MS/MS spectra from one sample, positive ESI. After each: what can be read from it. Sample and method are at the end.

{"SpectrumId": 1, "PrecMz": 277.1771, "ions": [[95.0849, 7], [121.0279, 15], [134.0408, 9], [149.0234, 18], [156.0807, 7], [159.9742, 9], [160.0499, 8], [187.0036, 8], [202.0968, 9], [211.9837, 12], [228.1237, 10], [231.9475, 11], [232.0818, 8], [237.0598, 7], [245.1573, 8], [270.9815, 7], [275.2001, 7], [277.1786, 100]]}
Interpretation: By mass alone: 95.0849 C7H11+. RT = 378 s

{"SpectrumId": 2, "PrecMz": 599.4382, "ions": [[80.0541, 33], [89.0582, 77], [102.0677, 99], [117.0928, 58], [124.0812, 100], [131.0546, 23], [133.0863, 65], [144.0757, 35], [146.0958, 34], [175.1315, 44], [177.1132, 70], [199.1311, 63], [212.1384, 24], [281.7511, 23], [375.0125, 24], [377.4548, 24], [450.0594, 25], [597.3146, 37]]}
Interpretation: By mass alone: 146.0958 C10H12N+, 133.0863 C6H13O3+. Often a marker: 133.0863 (polyethylene glycol unit); isomers are possible. RT = 395 s

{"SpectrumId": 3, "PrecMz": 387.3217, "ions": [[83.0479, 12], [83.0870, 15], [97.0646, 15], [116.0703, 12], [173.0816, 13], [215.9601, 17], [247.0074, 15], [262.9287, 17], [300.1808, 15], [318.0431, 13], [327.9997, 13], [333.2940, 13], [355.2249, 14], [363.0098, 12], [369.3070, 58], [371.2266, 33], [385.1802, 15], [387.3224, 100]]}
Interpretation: By mass alone: 116.0703 C5H10NO2+. RT = 406 s

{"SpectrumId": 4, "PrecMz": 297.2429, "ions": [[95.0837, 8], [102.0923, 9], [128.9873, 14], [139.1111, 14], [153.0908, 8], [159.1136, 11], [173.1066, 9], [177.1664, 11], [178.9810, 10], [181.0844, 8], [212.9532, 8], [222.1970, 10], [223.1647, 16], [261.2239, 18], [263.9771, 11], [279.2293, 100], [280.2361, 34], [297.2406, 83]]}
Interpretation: Best ion formula, uncertain: C18H33O3+. RT = 414 s

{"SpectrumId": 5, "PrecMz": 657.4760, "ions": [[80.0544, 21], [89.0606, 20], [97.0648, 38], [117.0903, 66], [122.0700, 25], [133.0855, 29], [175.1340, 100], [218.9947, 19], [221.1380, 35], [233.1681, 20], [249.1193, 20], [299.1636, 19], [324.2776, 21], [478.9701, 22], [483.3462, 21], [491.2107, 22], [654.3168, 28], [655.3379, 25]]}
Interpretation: Best ion formula, uncertain: C33H69O12+. This spectrum alone may not be enough to confirm it. RT = 423 s

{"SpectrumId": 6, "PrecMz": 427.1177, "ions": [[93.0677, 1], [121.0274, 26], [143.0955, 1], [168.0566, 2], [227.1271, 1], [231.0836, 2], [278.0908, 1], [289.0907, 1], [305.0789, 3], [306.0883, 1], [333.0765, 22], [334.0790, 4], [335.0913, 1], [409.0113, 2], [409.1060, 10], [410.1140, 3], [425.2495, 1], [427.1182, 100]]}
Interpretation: Mass differences fit H2O to 409.1060. RT = 428 s

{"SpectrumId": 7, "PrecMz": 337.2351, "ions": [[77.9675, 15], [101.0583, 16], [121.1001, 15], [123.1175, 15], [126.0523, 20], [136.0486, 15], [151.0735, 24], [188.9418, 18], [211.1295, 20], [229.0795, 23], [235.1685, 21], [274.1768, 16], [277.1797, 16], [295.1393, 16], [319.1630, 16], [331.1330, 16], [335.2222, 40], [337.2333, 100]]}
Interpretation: Best ion formula, uncertain: C18H34NaO4+. RT = 442 s

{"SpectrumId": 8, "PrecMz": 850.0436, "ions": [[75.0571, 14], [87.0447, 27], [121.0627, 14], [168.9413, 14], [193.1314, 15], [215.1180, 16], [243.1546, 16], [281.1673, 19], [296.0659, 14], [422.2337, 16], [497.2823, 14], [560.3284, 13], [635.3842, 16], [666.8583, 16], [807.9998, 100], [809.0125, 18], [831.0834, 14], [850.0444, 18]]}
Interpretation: By mass alone: 87.0447 C4H7O2+. RT = 445 s

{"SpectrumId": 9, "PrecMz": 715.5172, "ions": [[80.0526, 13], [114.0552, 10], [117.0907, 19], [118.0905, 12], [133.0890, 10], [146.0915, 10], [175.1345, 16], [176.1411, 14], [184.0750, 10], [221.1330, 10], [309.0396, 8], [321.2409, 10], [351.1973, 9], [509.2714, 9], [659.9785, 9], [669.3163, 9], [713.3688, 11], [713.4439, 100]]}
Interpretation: By mass alone: 114.0552 C5H8NO2+. RT = 450 s

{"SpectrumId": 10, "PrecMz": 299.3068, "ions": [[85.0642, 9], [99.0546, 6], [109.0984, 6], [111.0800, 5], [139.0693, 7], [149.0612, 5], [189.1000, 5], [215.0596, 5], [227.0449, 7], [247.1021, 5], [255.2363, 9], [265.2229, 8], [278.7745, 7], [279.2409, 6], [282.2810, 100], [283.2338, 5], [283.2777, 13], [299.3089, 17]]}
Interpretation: Best ion formula, uncertain: C18H39N2O+. RT = 457 s

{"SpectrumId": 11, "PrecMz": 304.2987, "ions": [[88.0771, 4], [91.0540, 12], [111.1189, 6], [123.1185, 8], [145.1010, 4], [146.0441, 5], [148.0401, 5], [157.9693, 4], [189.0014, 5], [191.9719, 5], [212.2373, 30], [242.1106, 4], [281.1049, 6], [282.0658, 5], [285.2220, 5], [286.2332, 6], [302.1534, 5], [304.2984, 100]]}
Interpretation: Tentatively Benzododecinium, CCCCCCCCCCCC[N+](C)(C)Cc1ccccc1 or a related isomer (C21H38N, [M]+). RT = 459 s

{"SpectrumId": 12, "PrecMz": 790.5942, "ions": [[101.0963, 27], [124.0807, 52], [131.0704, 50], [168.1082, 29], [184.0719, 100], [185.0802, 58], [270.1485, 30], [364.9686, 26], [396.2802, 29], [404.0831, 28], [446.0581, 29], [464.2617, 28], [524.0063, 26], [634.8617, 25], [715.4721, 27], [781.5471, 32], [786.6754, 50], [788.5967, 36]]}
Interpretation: By mass alone: 131.0704 C6H11O3+, 101.0963 C6H13O+. RT = 475 s

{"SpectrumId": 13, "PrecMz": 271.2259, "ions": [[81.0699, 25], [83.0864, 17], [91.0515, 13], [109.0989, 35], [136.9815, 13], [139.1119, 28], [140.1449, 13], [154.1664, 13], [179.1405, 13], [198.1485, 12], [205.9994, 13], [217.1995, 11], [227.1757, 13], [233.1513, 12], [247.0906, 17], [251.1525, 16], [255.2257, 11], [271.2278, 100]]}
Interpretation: Best ion formula, uncertain: C16H31O3+. Some main peaks are unassigned, so the spectrum may be mixed. RT = 475 s

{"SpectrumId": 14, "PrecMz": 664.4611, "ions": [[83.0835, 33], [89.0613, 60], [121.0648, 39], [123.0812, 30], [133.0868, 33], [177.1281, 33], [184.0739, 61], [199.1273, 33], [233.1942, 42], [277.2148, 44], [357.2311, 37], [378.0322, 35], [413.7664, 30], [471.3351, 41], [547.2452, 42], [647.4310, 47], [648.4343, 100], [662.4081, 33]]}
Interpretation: By mass alone: 133.0868 C6H13O3+, 123.0812 C8H11O+. Often a marker: 133.0868 (polyethylene glycol unit); isomers are possible. RT = 479 s

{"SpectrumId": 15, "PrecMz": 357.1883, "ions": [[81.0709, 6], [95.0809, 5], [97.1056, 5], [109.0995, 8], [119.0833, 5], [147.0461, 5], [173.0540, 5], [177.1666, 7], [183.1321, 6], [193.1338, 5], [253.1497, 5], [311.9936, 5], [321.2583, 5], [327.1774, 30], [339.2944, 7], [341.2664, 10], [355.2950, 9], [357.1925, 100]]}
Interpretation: Mass differences fit CH2O to 327.1774. RT = 482 s

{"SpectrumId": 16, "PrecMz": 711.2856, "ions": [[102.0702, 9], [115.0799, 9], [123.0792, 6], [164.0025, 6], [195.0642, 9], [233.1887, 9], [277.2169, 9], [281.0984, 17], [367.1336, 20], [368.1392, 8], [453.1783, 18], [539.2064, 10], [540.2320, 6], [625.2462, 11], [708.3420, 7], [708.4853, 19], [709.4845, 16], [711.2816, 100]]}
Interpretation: No confident match or formula. RT = 483 s

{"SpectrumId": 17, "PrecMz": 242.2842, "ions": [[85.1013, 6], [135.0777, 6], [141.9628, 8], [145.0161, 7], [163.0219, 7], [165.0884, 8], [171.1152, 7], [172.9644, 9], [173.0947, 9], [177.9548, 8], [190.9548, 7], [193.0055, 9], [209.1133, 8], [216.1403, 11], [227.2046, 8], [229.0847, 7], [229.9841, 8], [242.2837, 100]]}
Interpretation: Best ion formula, uncertain: C16H36N+. RT = 484 s

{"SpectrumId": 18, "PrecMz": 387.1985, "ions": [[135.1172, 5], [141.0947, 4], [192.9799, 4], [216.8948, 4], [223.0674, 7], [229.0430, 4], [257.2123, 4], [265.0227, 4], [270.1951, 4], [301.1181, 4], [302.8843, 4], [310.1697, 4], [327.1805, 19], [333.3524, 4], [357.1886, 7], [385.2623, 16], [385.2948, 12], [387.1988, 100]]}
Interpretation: Mass differences fit CH2O to 357.1886. By mass alone: 135.1172 C10H15+. RT = 487 s

{"SpectrumId": 19, "PrecMz": 708.4896, "ions": [[89.0597, 22, "C4H9O2+"], [121.0650, 11, "C8H9O+"], [133.0863, 21, "C6H13O3+"], [135.0796, 3, "C9H11O+"], [147.0806, 5, "C10H11O+"], [149.0948, 4], [165.0916, 5, "C10H13O2+"], [177.1138, 9, "C11H15NO+•"], [184.0727, 4, "C9H12O4+•"], [221.1381, 4, "C10H21O5+"], [233.1903, 22, "C16H25O+"], [234.1936, 3], [277.2154, 19, "C18H29O2+"], [287.1443, 3, "C21H19O+"], [579.3333, 3], [691.4623, 22, "C36H67O12+"], [692.4671, 6], [708.4908, 100, "precursor"]]}
Interpretation: Best ion formula, uncertain: C36H70NO12+. RT = 490 s.
Candidates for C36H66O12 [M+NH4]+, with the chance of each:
- Octoxynol-11, CC(C)(C)CC(C)(C)c1ccc(OCCOCCOCCOCCOCCOCCOCCOCCOCCOCCOCCO)cc1, p=9%
- CCCCCCCCc1ccc(OCCOCCOCCOCCOCCOCCOCCOCCOCCOCCOCCO)cc1, p=5%
- something else, p=86%

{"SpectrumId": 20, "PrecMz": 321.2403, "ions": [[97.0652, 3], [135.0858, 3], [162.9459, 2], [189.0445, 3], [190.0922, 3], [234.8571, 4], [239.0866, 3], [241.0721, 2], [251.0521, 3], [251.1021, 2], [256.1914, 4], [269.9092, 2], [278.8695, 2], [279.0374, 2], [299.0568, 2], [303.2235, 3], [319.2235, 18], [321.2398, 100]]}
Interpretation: Best ion formula, uncertain: C18H34NaO3+. This ion alone may not settle the call. RT = 494 s

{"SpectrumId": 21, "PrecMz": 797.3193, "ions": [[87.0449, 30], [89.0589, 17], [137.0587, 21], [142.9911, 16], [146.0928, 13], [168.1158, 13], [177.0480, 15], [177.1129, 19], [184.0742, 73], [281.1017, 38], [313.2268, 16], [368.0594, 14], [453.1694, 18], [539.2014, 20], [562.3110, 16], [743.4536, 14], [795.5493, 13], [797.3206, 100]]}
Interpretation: By mass alone: 89.0589 C4H9O2+, 87.0449 C4H7O2+. Often a marker: 89.0589 (polyethylene glycol unit); isomers are possible. RT = 504 s

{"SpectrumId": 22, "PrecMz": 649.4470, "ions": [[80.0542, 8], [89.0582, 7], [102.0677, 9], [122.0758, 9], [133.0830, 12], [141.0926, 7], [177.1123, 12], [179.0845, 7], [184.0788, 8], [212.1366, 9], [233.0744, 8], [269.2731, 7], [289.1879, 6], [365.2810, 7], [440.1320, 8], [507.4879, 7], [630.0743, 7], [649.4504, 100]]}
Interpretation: Best ion formula, uncertain: C32H66NaO11+. This ion alone may not settle the call. RT = 508 s

{"SpectrumId": 23, "PrecMz": 579.2935, "ions": [[89.0597, 6], [133.0846, 10], [203.1504, 4], [254.9917, 5], [267.9241, 5], [301.1411, 100, "C16H22NaO4+"], [302.1400, 15], [337.1485, 4], [338.6913, 6], [442.3045, 5], [456.1432, 5], [528.4049, 4], [555.0305, 5], [576.4143, 7], [576.6786, 5], [577.3730, 5], [577.4285, 4], [577.7135, 4]]}
Interpretation: Best ion formula, uncertain: C32H44NaO8+. RT = 509 s

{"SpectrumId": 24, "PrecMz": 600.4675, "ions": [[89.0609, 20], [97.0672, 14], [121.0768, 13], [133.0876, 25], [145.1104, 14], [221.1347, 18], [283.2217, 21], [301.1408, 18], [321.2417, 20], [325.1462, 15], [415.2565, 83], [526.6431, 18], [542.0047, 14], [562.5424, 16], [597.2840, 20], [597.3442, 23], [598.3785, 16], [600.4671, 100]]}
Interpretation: Best ion formula, uncertain: C30H66NO10+. RT = 510 s

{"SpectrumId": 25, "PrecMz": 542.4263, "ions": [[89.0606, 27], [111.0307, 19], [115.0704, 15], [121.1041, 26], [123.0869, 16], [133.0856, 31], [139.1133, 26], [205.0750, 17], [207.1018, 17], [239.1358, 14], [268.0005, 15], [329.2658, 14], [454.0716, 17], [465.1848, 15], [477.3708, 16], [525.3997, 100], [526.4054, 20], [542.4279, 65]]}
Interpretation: Mass differences fit NH3 to 525.3997. By mass alone: 89.0606 C4H9O2+. Often a marker: 89.0606 (polyethylene glycol unit); isomers are possible. RT = 511 s

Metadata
Acquired on: maXis 4G
Run type: blank
Dataset: Nobel twin study blood plasma
